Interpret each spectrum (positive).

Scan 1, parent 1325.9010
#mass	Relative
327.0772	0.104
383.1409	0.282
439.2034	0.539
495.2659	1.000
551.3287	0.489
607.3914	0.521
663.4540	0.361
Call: Likely Tris(2,4-di-tert-butylphenyl)phosphate, CC(C)(C)c1ccc(OP(=O)(Oc2ccc(C(C)(C)C)cc2C(C)(C)C)Oc2ccc(C(C)(C)C)cc2C(C)(C)C)c(C(C)(C)C)c1 (C42H63O4P, [2M+H]+). This ion alone may not settle the call. Observed at 349 s.

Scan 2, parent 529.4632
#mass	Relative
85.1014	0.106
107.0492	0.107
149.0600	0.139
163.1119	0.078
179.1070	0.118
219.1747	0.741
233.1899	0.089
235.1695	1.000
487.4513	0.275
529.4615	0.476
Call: Tentative composition C35H61O3+. Observed at 347 s.
Assigned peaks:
  529.4615 = precursor
  487.4513 = C33H59O2+ (C2H2O lost)
  235.1695 = C15H23O2+
  233.1899 = C16H25O+
  219.1747 = C15H23O+
  179.1070 = C11H15O2+
  163.1119 = C11H15O+
  149.0600 = C9H9O2+
  107.0492 = C7H7O+
  85.1014 = C6H13+
Candidates, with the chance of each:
  0.30 CCCCCCCCCCCCCCCCCCOC(=O)CC(O)c1cc(C(C)(C)C)c(O)c(C(C)(C)C)c1 as [M+H-H2O]+
  0.12 CCCCCCCCCCCCCCCCCCOC(=O)C=Cc1cc(C(C)(C)C)c(O)c(C(C)(C)C)c1 as [M+H]+
  0.58 none of these

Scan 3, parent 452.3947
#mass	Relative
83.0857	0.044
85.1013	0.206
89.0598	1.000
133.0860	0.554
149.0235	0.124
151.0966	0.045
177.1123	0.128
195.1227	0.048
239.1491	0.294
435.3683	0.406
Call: Tentatively CCCCCCCCCCCCCCOCCOCCOCCOCCOCCO or a related isomer (C24H50O6, [M+NH4]+). Observed at 345 s.
Assigned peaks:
  435.3683 = C24H51O6+ (NH3 lost)
  239.1491 = C10H23O6+
  195.1227 = C8H19O5+
  151.0966 = C6H15O4+
  85.1013 = C6H13+
  83.0857 = C6H11+
Candidates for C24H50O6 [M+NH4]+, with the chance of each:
  0.54 CCCCCCCCCCCCCCOCCOCCOCCOCCOCCO
  0.46 none of these

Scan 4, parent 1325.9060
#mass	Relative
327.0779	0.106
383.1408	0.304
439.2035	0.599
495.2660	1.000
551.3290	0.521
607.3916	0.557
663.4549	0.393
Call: [2M+H]+ of C42H63O4P; best candidate, uncertain: Tris(2,4-di-tert-butylphenyl)phosphate, CC(C)(C)c1ccc(OP(=O)(Oc2ccc(C(C)(C)C)cc2C(C)(C)C)Oc2ccc(C(C)(C)C)cc2C(C)(C)C)c(C(C)(C)C)c1. This ion alone may not settle the call. Observed at 353 s.

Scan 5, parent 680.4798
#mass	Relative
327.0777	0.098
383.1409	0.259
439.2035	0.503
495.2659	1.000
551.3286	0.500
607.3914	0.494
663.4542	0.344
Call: Likely Tris(2,4-di-tert-butylphenyl)phosphate, CC(C)(C)c1ccc(OP(=O)(Oc2ccc(C(C)(C)C)cc2C(C)(C)C)Oc2ccc(C(C)(C)C)cc2C(C)(C)C)c(C(C)(C)C)c1 (C42H63O4P, [M+NH4]+). Likely class: Organic phosphoric acids and derivatives. Observed at 350 s.
Assigned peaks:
  663.4542 = C42H64O4P+ (NH3 lost)
  607.3914 = C38H56O4P+ (C4H11N lost)
  551.3286 = C34H48O4P+ (C8H19N lost)
  495.2659 = C30H40O4P+ (C12H27N lost)
  439.2035 = C26H32O4P+
  383.1409 = C22H24O4P+
  327.0777 = C18H16O4P+
Candidates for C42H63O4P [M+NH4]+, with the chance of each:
  0.84 Tris(2,4-di-tert-butylphenyl)phosphate, CC(C)(C)c1ccc(OP(=O)(Oc2ccc(C(C)(C)C)cc2C(C)(C)C)Oc2ccc(C(C)(C)C)cc2C(C)(C)C)c(C(C)(C)C)c1
  0.16 none of these

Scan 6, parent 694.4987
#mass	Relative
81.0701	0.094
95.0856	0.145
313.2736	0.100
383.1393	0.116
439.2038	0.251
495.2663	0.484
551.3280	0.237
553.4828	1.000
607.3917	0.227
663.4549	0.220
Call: Tentative composition C36H73NO9P+. A better scan would help confirm this. Observed at 350 s.

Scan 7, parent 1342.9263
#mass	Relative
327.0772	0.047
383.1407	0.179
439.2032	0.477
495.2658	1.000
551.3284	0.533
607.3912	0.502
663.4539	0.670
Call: The ion is C84H130NO8P2+. This ion alone may not settle the call. Much of the strong signal is not assigned to this ion. Observed at 351 s.

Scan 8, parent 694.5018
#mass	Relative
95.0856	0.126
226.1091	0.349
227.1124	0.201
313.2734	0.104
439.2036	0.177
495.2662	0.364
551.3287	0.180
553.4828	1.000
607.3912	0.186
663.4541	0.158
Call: C36H73NO9P+; most likely C36H72NO9P as [M+H]+. No structure assigned. Likely class: Glycerophospholipids. A better scan would help confirm this. Observed at 352 s.
Assigned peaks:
  553.4828 = C34H65O5+ (C2H8NO4P lost)
  313.2734 = C19H37O3+
  226.1091 = C11H16NO4+
  95.0856 = C7H11+

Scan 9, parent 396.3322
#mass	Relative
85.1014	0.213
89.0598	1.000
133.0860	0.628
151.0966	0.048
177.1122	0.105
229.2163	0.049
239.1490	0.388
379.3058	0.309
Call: Tentatively 2-[2-[2-[2-(2-decoxyethoxy)ethoxy]ethoxy]ethoxy]ethanol, CCCCCCCCCCOCCOCCOCCOCCOCCO or a related isomer (C20H42O6, [M+NH4]+). Likely class: Organooxygen compounds. Observed at 313 s.
Assigned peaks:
  379.3058 = C20H43O6+ (NH3 lost)
  239.1490 = C10H23O6+ (C10H23N lost)
  177.1122 = C8H17O4+
  151.0966 = C6H15O4+
  133.0860 = C6H13O3+
  89.0598 = C4H9O2+
  85.1014 = C6H13+
Candidates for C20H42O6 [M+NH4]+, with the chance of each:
  0.51 2-[2-[2-[2-(2-decoxyethoxy)ethoxy]ethoxy]ethoxy]ethanol, CCCCCCCCCCOCCOCCOCCOCCOCCO
  0.06 CCCCC(C)CCCCOCCOCCOCCOCCOCCO
  0.05 CCCCCCC(C)CCOCCOCCOCCOCCOCCO
  0.04 CC(C)CCCCCCCOCCOCCOCCOCCOCCO
  0.04 CCCCCC(C)CCCOCCOCCOCCOCCOCCO
  0.30 none of these

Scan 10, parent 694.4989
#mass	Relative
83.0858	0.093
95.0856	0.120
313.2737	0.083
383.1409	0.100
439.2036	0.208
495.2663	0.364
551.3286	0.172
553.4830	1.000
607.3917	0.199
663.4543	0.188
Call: Tentative composition C36H73NO9P+. A better scan would help confirm this. Observed at 354 s.

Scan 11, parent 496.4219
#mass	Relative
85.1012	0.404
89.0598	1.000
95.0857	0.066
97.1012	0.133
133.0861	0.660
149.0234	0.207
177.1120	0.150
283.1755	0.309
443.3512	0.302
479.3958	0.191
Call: C26H58NO7+; most likely C26H54O7 as [M+NH4]+. No structure assigned. A better scan would help confirm this. Observed at 345 s.
Assigned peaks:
  479.3958 = C26H55O7+ (NH3 lost)
  283.1755 = C12H27O7+
  97.1012 = C7H13+
  95.0857 = C7H11+
  85.1012 = C6H13+
Candidates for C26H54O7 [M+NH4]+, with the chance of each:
  0.28 3,6,9,12,15,18-Hexaoxadotriacontan-1-ol, CCCCCCCCCCCCCCOCCOCCOCCOCCOCCOCCO
  0.05 CCCCCCCCCCCCC(C)OCCOCCOCCOCCOCCOCCO (in silico)
  0.67 none of these

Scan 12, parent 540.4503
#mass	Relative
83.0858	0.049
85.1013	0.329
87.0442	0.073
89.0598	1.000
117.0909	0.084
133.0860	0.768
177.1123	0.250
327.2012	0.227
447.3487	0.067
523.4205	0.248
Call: Tentatively CCCCCCCCCCCCCCOCCOCCOCCOCCOCCOCCOCCO or a related isomer (C28H58O8, [M+NH4]+). Likely class: Organooxygen compounds. Observed at 335 s.
Assigned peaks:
  523.4205 = C28H59O8+ (NH3 lost)
  327.2012 = C14H31O8+
  117.0909 = C6H13O2+
  87.0442 = C4H7O2+
  85.1013 = C6H13+
  83.0858 = C6H11+
Candidates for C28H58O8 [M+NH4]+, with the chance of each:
  0.52 CCCCCCCCCCCCCCOCCOCCOCCOCCOCCOCCOCCO
  0.48 none of these

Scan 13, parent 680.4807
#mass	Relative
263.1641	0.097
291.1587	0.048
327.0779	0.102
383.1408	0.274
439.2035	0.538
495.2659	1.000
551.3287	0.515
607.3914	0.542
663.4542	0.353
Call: Likely Tris(2,4-di-tert-butylphenyl)phosphate, CC(C)(C)c1ccc(OP(=O)(Oc2ccc(C(C)(C)C)cc2C(C)(C)C)Oc2ccc(C(C)(C)C)cc2C(C)(C)C)c(C(C)(C)C)c1 (C42H63O4P, [M+NH4]+). Likely class: Organic phosphoric acids and derivatives. Observed at 362 s.
Assigned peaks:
  663.4542 = C42H64O4P+ (NH3 lost)
  607.3914 = C38H56O4P+ (C4H11N lost)
  551.3287 = C34H48O4P+ (C8H19N lost)
  495.2659 = C30H40O4P+ (C12H27N lost)
  439.2035 = C26H32O4P+
  383.1408 = C22H24O4P+
  327.0779 = C18H16O4P+
Candidates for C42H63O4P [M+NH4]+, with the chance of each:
  0.84 Tris(2,4-di-tert-butylphenyl)phosphate, CC(C)(C)c1ccc(OP(=O)(Oc2ccc(C(C)(C)C)cc2C(C)(C)C)Oc2ccc(C(C)(C)C)cc2C(C)(C)C)c(C(C)(C)C)c1
  0.16 none of these

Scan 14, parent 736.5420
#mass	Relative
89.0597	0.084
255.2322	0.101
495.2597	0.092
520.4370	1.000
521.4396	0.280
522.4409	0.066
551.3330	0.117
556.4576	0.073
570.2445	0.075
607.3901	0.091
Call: By mass alone: 89.0597 C4H9O2+. No formula scored well. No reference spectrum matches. Observed at 348 s.

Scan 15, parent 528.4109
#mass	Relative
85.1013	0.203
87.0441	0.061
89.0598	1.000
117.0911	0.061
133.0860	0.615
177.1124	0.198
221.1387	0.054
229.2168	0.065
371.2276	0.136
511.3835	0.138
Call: Tentatively CCCCCCCCCCOCCOCCOCCOCCOCCOCCOCCOCCO or a related isomer (C26H54O9, [M+NH4]+). Likely class: Organooxygen compounds. Observed at 312 s.
Assigned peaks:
  511.3835 = C26H55O9+ (NH3 lost)
  371.2276 = C16H35O9+ (C10H23N lost)
  229.2168 = C14H29O2+
  221.1387 = C10H21O5+
  177.1124 = C8H17O4+
  133.0860 = C6H13O3+
  117.0911 = C6H13O2+
  89.0598 = C4H9O2+
  87.0441 = C4H7O2+
  85.1013 = C6H13+
Candidates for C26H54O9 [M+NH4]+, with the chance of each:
  0.70 CCCCCCCCCCOCCOCCOCCOCCOCCOCCOCCOCCO
  0.30 none of these

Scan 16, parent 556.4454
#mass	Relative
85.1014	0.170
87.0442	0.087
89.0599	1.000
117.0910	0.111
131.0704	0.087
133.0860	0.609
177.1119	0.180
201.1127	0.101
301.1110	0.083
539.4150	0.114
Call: Tentatively Octaethylene glycol monododecyl ether, CCCCCCCCCCCCOCCOCCOCCOCCOCCOCCOCCOCCO or a related isomer (C28H58O9, [M+NH4]+). Likely class: Organooxygen compounds. Observed at 330 s.
Assigned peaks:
  539.4150 = C28H59O9+ (NH3 lost)
  201.1127 = C10H17O4+
  177.1119 = C8H17O4+
  133.0860 = C6H13O3+
  131.0704 = C6H11O3+
  117.0910 = C6H13O2+
  89.0599 = C4H9O2+
  87.0442 = C4H7O2+
  85.1014 = C6H13+
Candidates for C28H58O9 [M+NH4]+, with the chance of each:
  0.57 Octaethylene glycol monododecyl ether, CCCCCCCCCCCCOCCOCCOCCOCCOCCOCCOCCOCCO
  0.43 none of these

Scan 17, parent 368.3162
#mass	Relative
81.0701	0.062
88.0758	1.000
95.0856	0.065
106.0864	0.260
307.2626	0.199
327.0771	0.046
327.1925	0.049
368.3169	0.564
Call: A weak lead: FA 18:2 amide of diethanolamine, C22H41NO3, [M+H]+. Observed at 312 s.
Assigned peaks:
  368.3169 = precursor
  307.2626 = C20H35O2+ (C2H7NO lost)
  106.0864 = C4H12NO2+
  95.0856 = C7H11+
  88.0758 = C4H10NO+
  81.0701 = C6H9+

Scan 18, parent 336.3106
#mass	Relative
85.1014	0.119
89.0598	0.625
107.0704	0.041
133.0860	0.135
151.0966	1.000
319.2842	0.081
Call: [M+NH4]+ of C18H38O4; probably Triethylene Glycol Monododecyl Ether, CCCCCCCCCCCCOCCOCCOCCO or a near isomer. Likely class: Organooxygen compounds. Observed at 323 s.
Assigned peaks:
  319.2842 = C18H39O4+ (NH3 lost)
  151.0966 = C6H15O4+ (C12H27N lost)
  107.0704 = C4H11O3+
  85.1014 = C6H13+
Candidates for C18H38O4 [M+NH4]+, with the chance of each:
  0.72 Triethylene Glycol Monododecyl Ether, CCCCCCCCCCCCOCCOCCOCCO
  0.06 2-[2-[2-(10-methylundecoxy)ethoxy]ethoxy]ethanol, CC(C)CCCCCCCCCOCCOCCOCCO
  0.05 2-[2-[2-(3-methylundecoxy)ethoxy]ethoxy]ethanol, CCCCCCCCC(C)CCOCCOCCOCCO
  0.04 2-[2-[2-(9-methylundecoxy)ethoxy]ethoxy]ethanol, CCC(C)CCCCCCCCOCCOCCOCCO
  0.03 2-[2-[2-(5-methylundecoxy)ethoxy]ethoxy]ethanol, CCCCCCC(C)CCCCOCCOCCOCCO
  0.10 none of these

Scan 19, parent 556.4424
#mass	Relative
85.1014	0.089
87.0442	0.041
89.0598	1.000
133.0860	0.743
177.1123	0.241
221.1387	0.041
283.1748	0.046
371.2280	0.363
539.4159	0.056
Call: [M+NH4]+ of C28H58O9; probably Octaethylene glycol monododecyl ether, CCCCCCCCCCCCOCCOCCOCCOCCOCCOCCOCCOCCO or a near isomer. Likely class: Organooxygen compounds. Observed at 320 s.
Assigned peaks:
  539.4159 = C28H59O9+ (NH3 lost)
  371.2280 = C16H35O9+ (C12H27N lost)
  283.1748 = C12H27O7+
  221.1387 = C10H21O5+
  177.1123 = C8H17O4+
  133.0860 = C6H13O3+
  89.0598 = C4H9O2+
  87.0442 = C4H7O2+
  85.1014 = C6H13+
Candidates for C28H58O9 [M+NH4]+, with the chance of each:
  0.74 Octaethylene glycol monododecyl ether, CCCCCCCCCCCCOCCOCCOCCOCCOCCOCCOCCOCCO
  0.26 none of these

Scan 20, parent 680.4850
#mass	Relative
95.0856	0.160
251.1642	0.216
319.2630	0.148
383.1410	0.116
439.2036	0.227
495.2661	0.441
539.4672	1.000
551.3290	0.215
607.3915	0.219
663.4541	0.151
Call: Tentative composition C42H67NO4P+. Likely class: Organic phosphoric acids and derivatives. A better scan would help confirm this. Observed at 334 s.
Assigned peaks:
  663.4541 = C42H64O4P+ (NH3 lost)
  607.3915 = C38H56O4P+ (C4H11N lost)
  551.3290 = C34H48O4P+ (C8H19N lost)
  495.2661 = C30H40O4P+ (C12H27N lost)
  439.2036 = C26H32O4P+
  383.1410 = C22H24O4P+
  95.0856 = C7H11+

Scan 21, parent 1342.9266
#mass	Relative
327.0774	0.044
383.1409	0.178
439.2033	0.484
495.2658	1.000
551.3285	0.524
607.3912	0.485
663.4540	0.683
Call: The ion is C84H130NO8P2+. This ion alone may not settle the call. Much of the strong signal is not assigned to this ion. Observed at 345 s.

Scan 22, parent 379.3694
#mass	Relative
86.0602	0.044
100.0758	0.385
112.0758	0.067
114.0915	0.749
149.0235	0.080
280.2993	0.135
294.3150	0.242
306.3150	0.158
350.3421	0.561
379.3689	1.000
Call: C24H47N2O+; most likely C24H46N2O as [M+H]+. No structure assigned. Observed at 327 s.
Assigned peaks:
  379.3689 = precursor
  350.3421 = C23H44NO+ (CH3N lost)
  306.3150 = C21H40N+ (C3H7NO lost)
  294.3150 = C20H40N+ (C4H7NO lost)
  280.2993 = C19H38N+ (C5H9NO lost)
  114.0915 = C6H12NO+
  112.0758 = C6H10NO+
  100.0758 = C5H10NO+
  86.0602 = C4H8NO+

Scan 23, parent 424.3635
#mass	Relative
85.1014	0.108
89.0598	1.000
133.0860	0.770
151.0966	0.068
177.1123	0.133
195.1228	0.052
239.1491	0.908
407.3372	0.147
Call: [M+NH4]+ of C22H46O6; probably Laureth-5, CCCCCCCCCCCCOCCOCCOCCOCCOCCO or a near isomer. Observed at 322 s.
Assigned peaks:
  407.3372 = C22H47O6+ (NH3 lost)
  239.1491 = C10H23O6+ (C12H27N lost)
  195.1228 = C8H19O5+
  151.0966 = C6H15O4+
  85.1014 = C6H13+
Candidates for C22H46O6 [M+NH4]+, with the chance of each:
  0.81 Laureth-5, CCCCCCCCCCCCOCCOCCOCCOCCOCCO
  0.19 none of these

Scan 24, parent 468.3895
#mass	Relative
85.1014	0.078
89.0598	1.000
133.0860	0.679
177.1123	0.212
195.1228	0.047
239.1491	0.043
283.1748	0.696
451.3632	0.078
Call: C24H54NO7+; most likely C24H50O7 as [M+NH4]+. No structure assigned. Likely class: Organooxygen compounds. Observed at 321 s.
Assigned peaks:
  451.3632 = C24H51O7+ (NH3 lost)
  283.1748 = C12H27O7+ (C12H27N lost)
  239.1491 = C10H23O6+
  195.1228 = C8H19O5+
  85.1014 = C6H13+
Candidates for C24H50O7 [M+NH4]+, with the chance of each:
  0.38 Hexaethylene glycol monododecyl ether, CCCCCCCCCCCCOCCOCCOCCOCCOCCOCCO
  0.05 CCCCCCCCCCC(C)OCCOCCOCCOCCOCCOCCO (in silico)
  0.57 none of these

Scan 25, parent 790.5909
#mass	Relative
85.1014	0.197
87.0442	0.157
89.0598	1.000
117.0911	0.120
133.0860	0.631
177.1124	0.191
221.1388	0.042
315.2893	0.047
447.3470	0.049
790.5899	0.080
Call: C39H84NO14+; most likely C39H80O14 as [M+NH4]+. No structure assigned. Observed at 327 s.
Assigned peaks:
  790.5899 = precursor
  315.2893 = C19H39O3+
  221.1388 = C10H21O5+
  177.1124 = C8H17O4+
  133.0860 = C6H13O3+
  117.0911 = C6H13O2+
  89.0598 = C4H9O2+
  87.0442 = C4H7O2+
  85.1014 = C6H13+
Candidates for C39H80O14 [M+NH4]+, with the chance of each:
  0.45 CCCCCCCCCCCCCOCCOCCOCCOCCOCCOCCOCCOCCOCCOCCOCCOCCOCCO
  0.05 CC(C)CCCCCCCCCCOCCOCCOCCOCCOCCOCCOCCOCCOCCOCCOCCOCCOCCO
  0.50 none of these

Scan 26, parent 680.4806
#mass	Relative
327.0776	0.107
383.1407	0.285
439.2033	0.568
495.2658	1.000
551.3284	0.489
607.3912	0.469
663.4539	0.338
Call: Likely Tris(2,4-di-tert-butylphenyl)phosphate, CC(C)(C)c1ccc(OP(=O)(Oc2ccc(C(C)(C)C)cc2C(C)(C)C)Oc2ccc(C(C)(C)C)cc2C(C)(C)C)c(C(C)(C)C)c1 (C42H63O4P, [M+NH4]+). Likely class: Organic phosphoric acids and derivatives. Observed at 344 s.
Assigned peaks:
  663.4539 = C42H64O4P+ (NH3 lost)
  607.3912 = C38H56O4P+ (C4H11N lost)
  551.3284 = C34H48O4P+ (C8H19N lost)
  495.2658 = C30H40O4P+ (C12H27N lost)
  439.2033 = C26H32O4P+
  383.1407 = C22H24O4P+
  327.0776 = C18H16O4P+
Candidates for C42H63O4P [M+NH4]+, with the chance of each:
  0.84 Tris(2,4-di-tert-butylphenyl)phosphate, CC(C)(C)c1ccc(OP(=O)(Oc2ccc(C(C)(C)C)cc2C(C)(C)C)Oc2ccc(C(C)(C)C)cc2C(C)(C)C)c(C(C)(C)C)c1
  0.16 none of these

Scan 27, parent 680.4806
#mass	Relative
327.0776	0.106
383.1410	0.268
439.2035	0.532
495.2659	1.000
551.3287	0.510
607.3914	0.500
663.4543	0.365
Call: Likely Tris(2,4-di-tert-butylphenyl)phosphate, CC(C)(C)c1ccc(OP(=O)(Oc2ccc(C(C)(C)C)cc2C(C)(C)C)Oc2ccc(C(C)(C)C)cc2C(C)(C)C)c(C(C)(C)C)c1 (C42H63O4P, [M+NH4]+). Likely class: Organic phosphoric acids and derivatives. Observed at 356 s.
Assigned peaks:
  663.4543 = C42H64O4P+ (NH3 lost)
  607.3914 = C38H56O4P+ (C4H11N lost)
  551.3287 = C34H48O4P+ (C8H19N lost)
  495.2659 = C30H40O4P+ (C12H27N lost)
  439.2035 = C26H32O4P+
  383.1410 = C22H24O4P+
  327.0776 = C18H16O4P+
Candidates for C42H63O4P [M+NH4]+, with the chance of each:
  0.84 Tris(2,4-di-tert-butylphenyl)phosphate, CC(C)(C)c1ccc(OP(=O)(Oc2ccc(C(C)(C)C)cc2C(C)(C)C)Oc2ccc(C(C)(C)C)cc2C(C)(C)C)c(C(C)(C)C)c1
  0.16 none of these

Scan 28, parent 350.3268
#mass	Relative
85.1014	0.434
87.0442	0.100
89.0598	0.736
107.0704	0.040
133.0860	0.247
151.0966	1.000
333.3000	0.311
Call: Tentatively 2-[2-(2-tridecoxyethoxy)ethoxy]ethanol, CCCCCCCCCCCCCOCCOCCOCCO or a related isomer (C19H40O4, [M+NH4]+). Likely class: Organooxygen compounds. Observed at 330 s.
Assigned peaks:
  333.3000 = C19H41O4+ (NH3 lost)
  151.0966 = C6H15O4+ (C13H29N lost)
  107.0704 = C4H11O3+
  87.0442 = C4H7O2+
  85.1014 = C6H13+
Candidates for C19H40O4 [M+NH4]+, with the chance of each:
  0.57 2-[2-(2-tridecoxyethoxy)ethoxy]ethanol, CCCCCCCCCCCCCOCCOCCOCCO
  0.43 none of these

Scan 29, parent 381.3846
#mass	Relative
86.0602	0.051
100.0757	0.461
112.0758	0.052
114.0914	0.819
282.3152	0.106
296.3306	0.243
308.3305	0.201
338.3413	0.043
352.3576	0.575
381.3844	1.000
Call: Tentative composition C24H49N2O+. Observed at 340 s.
Assigned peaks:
  381.3844 = precursor
  352.3576 = C23H46NO+ (CH3N lost)
  338.3413 = C22H44NO+ (C2H5N lost)
  308.3305 = C21H42N+ (C3H7NO lost)
  296.3306 = C20H42N+ (C4H7NO lost)
  282.3152 = C19H40N+ (C5H9NO lost)
  114.0914 = C6H12NO+
  112.0758 = C6H10NO+
  100.0757 = C5H10NO+
  86.0602 = C4H8NO+

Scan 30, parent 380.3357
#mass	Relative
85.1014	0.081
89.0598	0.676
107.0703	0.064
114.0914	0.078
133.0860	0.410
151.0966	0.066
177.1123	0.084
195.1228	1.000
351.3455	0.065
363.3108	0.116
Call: Tentatively 3,6,9,12-Tetraoxatetracosan-1-ol, CCCCCCCCCCCCOCCOCCOCCOCCO or a related isomer (C20H42O5, [M+NH4]+). Likely class: Organooxygen compounds. Observed at 322 s.
Assigned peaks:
  363.3108 = C20H43O5+ (NH3 lost)
  195.1228 = C8H19O5+ (C12H27N lost)
  151.0966 = C6H15O4+
  107.0703 = C4H11O3+
  85.1014 = C6H13+
Candidates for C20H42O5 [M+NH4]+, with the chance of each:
  0.68 3,6,9,12-Tetraoxatetracosan-1-ol, CCCCCCCCCCCCOCCOCCOCCOCCO
  0.09 2-[2-[2-(2-dodecan-2-yloxyethoxy)ethoxy]ethoxy]ethanol, CCCCCCCCCCC(C)OCCOCCOCCOCCO
  0.06 2-[2-[2-(2-dodecan-3-yloxyethoxy)ethoxy]ethoxy]ethanol, CCCCCCCCCC(CC)OCCOCCOCCOCCO
  0.17 none of these

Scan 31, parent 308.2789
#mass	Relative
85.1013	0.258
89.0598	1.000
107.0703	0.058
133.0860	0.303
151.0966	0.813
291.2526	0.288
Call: Tentatively 2-[2-(2-decoxyethoxy)ethoxy]ethanol, CCCCCCCCCCOCCOCCOCCO or a related isomer (C16H34O4, [M+NH4]+). Observed at 314 s.
Assigned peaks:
  291.2526 = C16H35O4+ (NH3 lost)
  151.0966 = C6H15O4+ (C10H23N lost)
  107.0703 = C4H11O3+
  85.1013 = C6H13+
Candidates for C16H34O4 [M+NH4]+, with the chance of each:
  0.56 2-[2-(2-decoxyethoxy)ethoxy]ethanol, CCCCCCCCCCOCCOCCOCCO
  0.11 2-[2-[2-(8-methylnonoxy)ethoxy]ethoxy]ethanol, CC(C)CCCCCCCOCCOCCOCCO
  0.33 none of these

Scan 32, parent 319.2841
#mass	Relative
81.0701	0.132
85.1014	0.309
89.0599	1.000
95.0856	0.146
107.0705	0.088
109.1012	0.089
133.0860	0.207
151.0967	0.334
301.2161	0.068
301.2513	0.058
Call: [M+H]+ of C18H38O4; probably Triethylene Glycol Monododecyl Ether, CCCCCCCCCCCCOCCOCCOCCO or a near isomer. Likely class: Organooxygen compounds. Observed at 332 s.
Assigned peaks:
  151.0967 = C6H15O4+ (C12H24 lost)
  109.1012 = C8H13+
  107.0705 = C4H11O3+
  95.0856 = C7H11+
  85.1014 = C6H13+
  81.0701 = C6H9+
Candidates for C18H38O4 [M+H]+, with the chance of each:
  0.78 Triethylene Glycol Monododecyl Ether, CCCCCCCCCCCCOCCOCCOCCO
  0.22 none of these

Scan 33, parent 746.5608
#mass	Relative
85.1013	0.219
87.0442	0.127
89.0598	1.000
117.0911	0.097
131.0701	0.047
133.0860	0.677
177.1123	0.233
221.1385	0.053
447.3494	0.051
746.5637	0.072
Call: Tentatively CCCCCCCCCCCCCOCCOCCOCCOCCOCCOCCOCCOCCOCCOCCOCCOCCO or a related isomer (C37H76O13, [M+NH4]+). Observed at 328 s.
Assigned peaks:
  746.5637 = precursor
  221.1385 = C10H21O5+
  177.1123 = C8H17O4+
  133.0860 = C6H13O3+
  131.0701 = C6H11O3+
  117.0911 = C6H13O2+
  89.0598 = C4H9O2+
  87.0442 = C4H7O2+
  85.1013 = C6H13+
Candidates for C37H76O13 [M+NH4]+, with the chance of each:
  0.37 CCCCCCCCCCCCCOCCOCCOCCOCCOCCOCCOCCOCCOCCOCCOCCOCCO
  0.04 CC(C)CCCCCCCCCCOCCOCCOCCOCCOCCOCCOCCOCCOCCOCCOCCOCCO
  0.59 none of these

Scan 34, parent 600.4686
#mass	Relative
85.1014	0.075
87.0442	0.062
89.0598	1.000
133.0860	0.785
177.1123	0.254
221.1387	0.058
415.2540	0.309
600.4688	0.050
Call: [M+NH4]+ of C30H62O10; probably Polidocanol, CCCCCCCCCCCCOCCOCCOCCOCCOCCOCCOCCOCCOCCO or a near isomer. Likely class: Organooxygen compounds. Observed at 320 s.
Assigned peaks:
  600.4688 = precursor
  415.2540 = C18H39O10+ (C12H27N lost)
  221.1387 = C10H21O5+
  177.1123 = C8H17O4+
  133.0860 = C6H13O3+
  89.0598 = C4H9O2+
  87.0442 = C4H7O2+
  85.1014 = C6H13+
Candidates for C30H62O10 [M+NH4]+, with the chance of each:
  0.86 Polidocanol, CCCCCCCCCCCCOCCOCCOCCOCCOCCOCCOCCOCCOCCO
  0.14 none of these

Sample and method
Species: Amycolatopsis
Acquired on: Q-Exactive
Study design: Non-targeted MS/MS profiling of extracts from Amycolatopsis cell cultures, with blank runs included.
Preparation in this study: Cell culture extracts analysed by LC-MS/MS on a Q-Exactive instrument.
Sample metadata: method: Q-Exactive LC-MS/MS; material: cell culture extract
Data set: Amycolatopsis Extracts
Tags: Amycolatopsis, LC-MS/MS, extracts
Repository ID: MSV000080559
